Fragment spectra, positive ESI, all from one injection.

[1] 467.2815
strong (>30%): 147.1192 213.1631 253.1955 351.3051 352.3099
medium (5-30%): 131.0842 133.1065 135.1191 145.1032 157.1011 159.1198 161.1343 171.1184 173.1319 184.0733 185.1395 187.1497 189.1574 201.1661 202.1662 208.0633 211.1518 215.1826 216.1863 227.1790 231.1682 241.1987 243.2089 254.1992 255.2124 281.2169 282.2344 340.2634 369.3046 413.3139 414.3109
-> Ion C26H43O5S+, likely [M+H-2H2O]+ of C26H46O7S; structure open. Retention 5.1 min.
Peaks:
- 131.0842 C10H11+
- 133.1065 C7H17S+
- 147.1192 C8H19S+
- 157.1011 C12H13+
- 159.1198 C9H19S+
- 161.1343 C12H17+
- 171.1184 C13H15+
- 173.1319 C13H17+
- 187.1497 C14H19+
- 211.1518 C13H23S+
- 213.1631 C16H21+
- 215.1826 C13H27S+
- 227.1790 C17H23+
- 241.1987 C15H29S+
- 243.2089 C18H27+
- 253.1955 C19H25+
- 351.3051 C23H43S+
- 369.3046 C22H41O4+ (loss of C4H2OS)

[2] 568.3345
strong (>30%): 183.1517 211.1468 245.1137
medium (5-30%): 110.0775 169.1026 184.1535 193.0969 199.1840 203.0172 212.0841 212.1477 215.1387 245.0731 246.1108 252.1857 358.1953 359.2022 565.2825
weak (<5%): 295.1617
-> Ion formula probably C27H46N5O8+. Retention 3.1 min.
Peaks:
- 169.1026 C13H13+
- 193.0969 C10H13N2O2+
- 211.1468 C16H19+
- 215.1387 C10H19N2O3+
- 245.1137 C10H17N2O5+
- 295.1617 C10H23N4O6+

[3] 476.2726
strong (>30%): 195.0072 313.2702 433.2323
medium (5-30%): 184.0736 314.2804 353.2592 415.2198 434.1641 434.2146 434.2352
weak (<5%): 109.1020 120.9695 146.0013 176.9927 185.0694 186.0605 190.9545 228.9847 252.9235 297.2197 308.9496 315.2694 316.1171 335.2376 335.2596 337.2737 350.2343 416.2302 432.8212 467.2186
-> A weak lead: LPE 16:0, C21H44NO7P, [M+Na]+. Retention 5.9 min.
Peaks:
- 120.9695 C2H2O4P+
- 176.9927 C3H7NaO5P+
- 415.2198 C19H37NaO6P+ (loss of C2H7NO)
- 433.2323 C19H39NaO7P+ (loss of C2H5N)

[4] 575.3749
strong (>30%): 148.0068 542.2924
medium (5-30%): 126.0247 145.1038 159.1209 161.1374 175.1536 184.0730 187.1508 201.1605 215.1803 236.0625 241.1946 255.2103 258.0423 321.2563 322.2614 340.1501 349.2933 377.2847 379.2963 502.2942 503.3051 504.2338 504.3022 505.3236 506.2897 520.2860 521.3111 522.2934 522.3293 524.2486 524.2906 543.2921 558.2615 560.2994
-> The ion is C29H55N2O7S+. A better scan would help confirm this. Some main peaks are unassigned, so the spectrum may be mixed. Retention 5.0 min.

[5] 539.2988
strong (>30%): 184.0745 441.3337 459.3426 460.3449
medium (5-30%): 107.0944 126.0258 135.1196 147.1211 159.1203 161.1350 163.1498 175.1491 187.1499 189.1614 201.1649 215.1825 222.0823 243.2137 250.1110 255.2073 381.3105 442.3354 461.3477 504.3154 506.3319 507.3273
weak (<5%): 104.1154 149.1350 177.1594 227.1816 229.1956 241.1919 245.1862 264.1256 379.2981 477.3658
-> Low-mass fragments fit 163.1498 C12H19+. No confident formula. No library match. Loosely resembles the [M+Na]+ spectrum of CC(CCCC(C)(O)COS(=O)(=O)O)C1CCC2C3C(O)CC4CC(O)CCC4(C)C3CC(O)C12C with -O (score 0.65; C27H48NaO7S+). Retention 5.5 min.

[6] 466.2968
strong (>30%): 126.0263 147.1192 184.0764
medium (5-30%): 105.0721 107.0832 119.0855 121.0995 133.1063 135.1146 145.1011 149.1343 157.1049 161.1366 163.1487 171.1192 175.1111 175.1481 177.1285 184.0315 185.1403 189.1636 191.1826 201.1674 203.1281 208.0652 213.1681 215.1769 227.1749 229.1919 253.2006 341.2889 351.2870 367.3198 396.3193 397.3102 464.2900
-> Low-mass fragments fit 163.1487 C12H19+, 149.1343 C11H17+. No confident formula. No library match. Retention 5.3 min.

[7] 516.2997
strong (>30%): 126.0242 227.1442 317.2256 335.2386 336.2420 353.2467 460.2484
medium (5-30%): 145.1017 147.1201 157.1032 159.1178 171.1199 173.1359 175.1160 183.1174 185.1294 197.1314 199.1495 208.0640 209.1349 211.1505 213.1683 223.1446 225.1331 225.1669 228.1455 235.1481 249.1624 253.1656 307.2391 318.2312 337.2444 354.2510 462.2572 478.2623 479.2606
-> Likely Taurocholic acid, CC(CCC(=O)NCCS(=O)(=O)O)C1CCC2C3C(O)CC4CC(O)CCC4(C)C3CC(O)C12C or a close isomer (C26H45NO7S, [M+H]+). Retention 4.0 min.
Peaks:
- 145.1017 C11H13+
- 147.1201 C8H19S+
- 159.1178 C12H15+
- 171.1199 C10H19S+
- 173.1359 C10H21S+
- 175.1160 C9H19OS+
- 183.1174 C14H15+
- 197.1314 C15H17+
- 199.1495 C15H19+
- 208.0640 C7H14NO4S+
- 213.1683 C13H25S+
- 225.1669 C14H25S+
- 227.1442 C16H19O+
- 235.1481 C18H19+
- 249.1624 C19H21+
- 253.1656 C11H25O6+
- 317.2256 C24H29+
- 353.2467 C24H33O2+
- 462.2572 C22H40NO7S+ (loss of C4H6)
Structure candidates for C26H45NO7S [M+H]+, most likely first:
- Taurocholic acid, CC(CCC(=O)NCCS(=O)(=O)O)C1CCC2C3C(O)CC4CC(O)CCC4(C)C3CC(O)C12C: 0.06
- CC(CCC(=O)NCCS(=O)(=O)O)C1CCC2C3(O)CCC4CC(O)CCC4(C)C3CC(O)C12C: 0.06
- CC(CCC(=O)O)C1CCC2C3C(O)CC4CC(O)CC(S(=O)(=O)CCN)C4(C)C3CC(O)C12C: 0.06
- other: 0.82

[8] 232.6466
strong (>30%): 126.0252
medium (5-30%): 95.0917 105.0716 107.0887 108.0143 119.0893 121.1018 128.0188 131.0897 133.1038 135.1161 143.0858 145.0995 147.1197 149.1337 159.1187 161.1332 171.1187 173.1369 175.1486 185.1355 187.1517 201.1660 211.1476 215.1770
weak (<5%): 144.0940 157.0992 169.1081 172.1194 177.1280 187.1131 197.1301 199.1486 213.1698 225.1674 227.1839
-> No confident formula. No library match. Retention 4.6 min.

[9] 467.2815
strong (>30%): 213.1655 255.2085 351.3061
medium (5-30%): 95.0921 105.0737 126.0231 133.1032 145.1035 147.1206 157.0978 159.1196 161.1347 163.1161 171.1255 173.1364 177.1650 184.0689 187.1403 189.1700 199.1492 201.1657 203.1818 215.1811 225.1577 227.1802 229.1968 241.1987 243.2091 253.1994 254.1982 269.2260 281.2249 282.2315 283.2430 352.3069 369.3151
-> Ion C26H43O5S+, likely [M+H-2H2O]+ of C26H46O7S; structure open. Retention 5.2 min.
Peaks:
- 105.0737 C5H13S+
- 133.1032 C7H17S+
- 145.1035 C8H17S+
- 147.1206 C8H19S+
- 159.1196 C9H19S+
- 161.1347 C9H21S+
- 163.1161 C8H19OS+
- 173.1364 C10H21S+
- 177.1650 C13H21+
- 199.1492 C15H19+
- 227.1802 C17H23+
- 241.1987 C15H29S+
- 243.2091 C18H27+
- 253.1994 C16H29S+
- 269.2260 C20H29+
- 281.2249 C21H29+
- 283.2430 C21H31+
- 351.3061 C23H43S+
- 369.3151 C26H41O+ (loss of H2O4S)

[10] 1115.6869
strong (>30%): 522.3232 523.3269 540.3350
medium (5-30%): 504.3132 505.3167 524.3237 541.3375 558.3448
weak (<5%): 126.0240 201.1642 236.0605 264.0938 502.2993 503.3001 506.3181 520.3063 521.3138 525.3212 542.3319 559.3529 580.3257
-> The ion is C58H103N2O14S2+. Some main peaks are unassigned, so the spectrum may be mixed. Retention 4.9 min.

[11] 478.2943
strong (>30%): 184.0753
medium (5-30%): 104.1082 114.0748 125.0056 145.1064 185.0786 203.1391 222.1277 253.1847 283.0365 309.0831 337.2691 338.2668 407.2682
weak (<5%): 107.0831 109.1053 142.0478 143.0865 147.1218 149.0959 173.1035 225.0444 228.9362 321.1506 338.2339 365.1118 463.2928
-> The ion is C23H45NO7P+. A better scan would help confirm this. Retention 5.6 min.
Peaks:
- 104.1082 C5H14NO+
- 143.0865 C11H11+
- 149.0959 C10H13O+
- 338.2339 C19H32NO4+
- 338.2668 C20H36NO3+

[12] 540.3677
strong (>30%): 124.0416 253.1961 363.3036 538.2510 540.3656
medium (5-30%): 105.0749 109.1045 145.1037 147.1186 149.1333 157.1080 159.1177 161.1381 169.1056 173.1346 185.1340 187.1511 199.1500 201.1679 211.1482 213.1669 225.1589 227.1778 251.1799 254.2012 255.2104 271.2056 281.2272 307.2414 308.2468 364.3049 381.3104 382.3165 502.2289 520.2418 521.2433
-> Low-mass fragments fit 159.1177 C12H15+, 149.1333 C11H17+. No confident formula. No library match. Retention 4.8 min.

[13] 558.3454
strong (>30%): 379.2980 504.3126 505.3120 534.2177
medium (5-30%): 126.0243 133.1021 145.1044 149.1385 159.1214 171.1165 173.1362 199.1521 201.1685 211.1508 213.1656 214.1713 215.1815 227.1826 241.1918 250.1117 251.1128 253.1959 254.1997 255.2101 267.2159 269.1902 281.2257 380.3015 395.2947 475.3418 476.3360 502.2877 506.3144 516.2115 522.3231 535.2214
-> Ion C29H52NO7S+, likely [M+H]+ of C29H51NO7S; structure open. A better scan would help confirm this. Retention 4.8 min.
Peaks:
- 133.1021 C10H13+
- 145.1044 C8H17S+
- 159.1214 C9H19S+
- 171.1165 C13H15+
- 173.1362 C10H21S+
- 199.1521 C12H23S+
- 201.1685 C12H25S+
- 227.1826 C14H27S+
- 250.1117 C10H20NO4S+
- 253.1959 C19H25+
- 255.2101 C19H27+
- 267.2159 C17H31S+
- 269.1902 C19H25O+
- 281.2257 C21H29+
- 379.2980 C27H39O+
- 476.3360 C28H46NO5+ (loss of CH6O2S)
- 502.2877 C25H44NO7S+ (loss of C4H8)
- 522.3231 C29H48NO5S+ (loss of 2 H2O)
Structure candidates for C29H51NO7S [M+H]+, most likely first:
- CC(CCC(O)C(C)C(=O)NCCS(=O)(=O)O)C1CCC2C3C(O)CC4CC(O)CCC4(C)C3CCC12C (in silico): 0.15
- other: 0.85

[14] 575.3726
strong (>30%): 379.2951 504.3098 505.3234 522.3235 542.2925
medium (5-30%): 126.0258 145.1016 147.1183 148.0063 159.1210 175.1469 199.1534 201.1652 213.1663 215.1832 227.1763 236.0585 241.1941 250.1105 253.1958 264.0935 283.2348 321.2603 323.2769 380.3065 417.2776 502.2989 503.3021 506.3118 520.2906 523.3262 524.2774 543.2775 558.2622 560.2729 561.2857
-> Tentatively CC(CCCC(C)C1CCC2C3C(O)CC4CC(O)CCC4(C)C3CC(O)C12C)C(=O)NCCS(=O)(=O)O or a related isomer (C29H51NO7S, [M+NH4]+). A better scan would help confirm this. Retention 4.9 min.
Peaks:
- 145.1016 C11H13+
- 147.1183 C11H15+
- 148.0063 C4H6NO3S+
- 159.1210 C9H19S+
- 175.1469 C13H19+
- 199.1534 C12H23S+
- 201.1652 C15H21+
- 215.1832 C13H27S+
- 227.1763 C12H23N2O2+
- 236.0585 C8H14NO5S+
- 253.1958 C19H25+
- 323.2769 C21H39S+
- 379.2951 C22H39N2O3+
- 417.2776 C21H41N2O4S+
- 522.3235 C29H48NO5S+ (loss of 2 H2O + NH3)
Structure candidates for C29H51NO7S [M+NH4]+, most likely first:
- CC(CCCC(C)C1CCC2C3C(O)CC4CC(O)CCC4(C)C3CC(O)C12C)C(=O)NCCS(=O)(=O)O: 0.21
- CC(CCCC(C)C1CCC2C3C(O)CC4CC(O)CC(O)C4(C)C3CCC12C)C(=O)NCCS(=O)(=O)O: 0.03
- other: 0.76

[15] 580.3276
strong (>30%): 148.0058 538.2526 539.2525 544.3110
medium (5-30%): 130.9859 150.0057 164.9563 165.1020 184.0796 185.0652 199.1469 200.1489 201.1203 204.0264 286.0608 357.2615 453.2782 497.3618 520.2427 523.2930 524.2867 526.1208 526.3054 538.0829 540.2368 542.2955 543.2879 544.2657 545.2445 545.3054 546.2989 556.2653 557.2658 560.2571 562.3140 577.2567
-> Ion formula probably C29H51NNaO7S+. Some main peaks are unassigned, so the spectrum may be mixed. Retention 4.8 min.

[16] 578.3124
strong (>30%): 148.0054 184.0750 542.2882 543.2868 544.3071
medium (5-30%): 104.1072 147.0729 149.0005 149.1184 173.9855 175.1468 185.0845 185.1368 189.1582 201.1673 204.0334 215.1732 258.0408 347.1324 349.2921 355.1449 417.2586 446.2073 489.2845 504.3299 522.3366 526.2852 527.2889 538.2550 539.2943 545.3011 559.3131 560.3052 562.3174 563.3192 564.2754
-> Mass differences fit H2O to 560.3052. Low-mass fragments fit 104.1072 C5H14NO+. No confident formula. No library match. Retention 5.1 min.

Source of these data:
Source given for the study: animalia
Instrument: maXis
Preparation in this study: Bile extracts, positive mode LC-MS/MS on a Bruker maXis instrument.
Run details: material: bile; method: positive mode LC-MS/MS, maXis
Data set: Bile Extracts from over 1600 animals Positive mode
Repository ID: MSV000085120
